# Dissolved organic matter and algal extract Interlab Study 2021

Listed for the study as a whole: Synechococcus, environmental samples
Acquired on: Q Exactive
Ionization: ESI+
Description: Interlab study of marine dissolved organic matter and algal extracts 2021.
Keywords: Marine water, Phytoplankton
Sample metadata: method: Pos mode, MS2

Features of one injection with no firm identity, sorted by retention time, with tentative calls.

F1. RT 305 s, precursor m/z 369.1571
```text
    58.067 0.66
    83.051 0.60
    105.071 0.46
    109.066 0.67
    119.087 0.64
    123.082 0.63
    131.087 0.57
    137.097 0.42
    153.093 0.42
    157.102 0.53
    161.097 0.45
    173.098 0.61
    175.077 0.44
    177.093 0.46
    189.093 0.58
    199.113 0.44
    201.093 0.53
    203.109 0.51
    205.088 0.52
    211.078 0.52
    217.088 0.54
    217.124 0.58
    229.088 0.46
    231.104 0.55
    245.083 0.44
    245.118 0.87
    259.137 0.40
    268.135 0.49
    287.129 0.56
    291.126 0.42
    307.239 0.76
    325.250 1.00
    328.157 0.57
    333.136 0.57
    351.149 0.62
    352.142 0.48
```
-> Ion formula probably C18H25O8+. Estimated probability 0.53.
Peak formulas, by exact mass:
  83.051 C5H7O+
  105.071 C8H9+
  109.066 C7H9O+
  119.087 C9H11+
  131.087 C10H11+
  137.097 C9H13O+
  153.093 C9H13O2+
  157.102 C12H13+
  161.097 C11H13O+
  173.098 C12H13O+ (loss of C6H12O7)
  175.077 C11H11O2+ (loss of C7H14O6)
  177.093 C11H13O2+ (loss of C7H12O6)
  189.093 C12H13O2+ (loss of C6H12O6)
  199.113 C14H15O+ (loss of C4H10O7)
  201.093 C13H13O2+ (loss of C5H12O6)
  203.109 C13H15O2+ (loss of C5H10O6)
  205.088 C12H13O3+ (loss of C6H12O5)
  217.088 C13H13O3+ (loss of C5H12O5)
  217.124 C14H17O2+ (loss of C4H8O6)
  231.104 C14H15O3+ (loss of C4H10O5)
  245.118 C15H17O3+ (loss of C3H8O5)
  287.129 C17H19O4+ (loss of CH6O4)
  291.126 C16H19O5+ (loss of C2H6O3)
  333.136 C18H21O6+ (loss of 2 H2O)

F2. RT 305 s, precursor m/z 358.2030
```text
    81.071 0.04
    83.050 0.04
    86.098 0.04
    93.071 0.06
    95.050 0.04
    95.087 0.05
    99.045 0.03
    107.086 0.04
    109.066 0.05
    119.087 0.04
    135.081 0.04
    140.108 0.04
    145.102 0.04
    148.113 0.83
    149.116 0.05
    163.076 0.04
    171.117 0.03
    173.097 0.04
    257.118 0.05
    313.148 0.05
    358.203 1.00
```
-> Ion formula probably C21H28NO4+. Estimated probability 0.89.
Peak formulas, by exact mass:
  81.071 C6H9+
  83.050 C5H7O+
  86.098 C5H12N+
  93.071 C7H9+
  95.050 C6H7O+
  95.087 C7H11+
  99.045 C5H7O2+
  107.086 C8H11+
  109.066 C7H9O+
  119.087 C9H11+
  140.108 C8H14NO+
  145.102 C11H13+
  148.113 C10H14N+
  163.076 C10H11O2+ (loss of C11H17NO2)
  171.117 C13H15+ (loss of C8H13NO4)
  173.097 C12H13O+ (loss of C9H15NO3)
  257.118 C16H17O3+ (loss of C5H11NO)
  358.203 C21H28NO4+ precursor

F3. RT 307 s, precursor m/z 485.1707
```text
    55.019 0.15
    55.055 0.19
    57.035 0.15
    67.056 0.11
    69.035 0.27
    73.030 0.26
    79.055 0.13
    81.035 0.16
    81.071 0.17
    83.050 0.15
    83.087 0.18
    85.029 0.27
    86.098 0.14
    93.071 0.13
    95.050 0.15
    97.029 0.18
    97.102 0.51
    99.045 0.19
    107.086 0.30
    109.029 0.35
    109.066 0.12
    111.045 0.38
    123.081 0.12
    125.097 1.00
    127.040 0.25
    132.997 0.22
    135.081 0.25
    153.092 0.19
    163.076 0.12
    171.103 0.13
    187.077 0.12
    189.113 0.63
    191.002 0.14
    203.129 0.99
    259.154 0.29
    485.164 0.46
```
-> Small ions: 171.103 C9H15O3+, 111.045 C6H7O2+, 109.066 C7H9O+, 109.029 C6H5O2+, 107.086 C8H11+, 99.045 C5H7O2+, 97.102 C7H13+, 97.029 C5H5O2+, 95.050 C6H7O+, 93.071 C7H9+, 86.098 C5H12N+, 85.029 C4H5O2+, 83.087 C6H11+, 83.050 C5H7O+, 81.071 C6H9+, 81.035 C5H5O+, 79.055 C6H7+, 73.030 C3H5O2+, 69.035 C4H5O+, 67.056 C5H7+, 57.035 C3H5O+, 55.055 C4H7+, 55.019 C3H3O+.
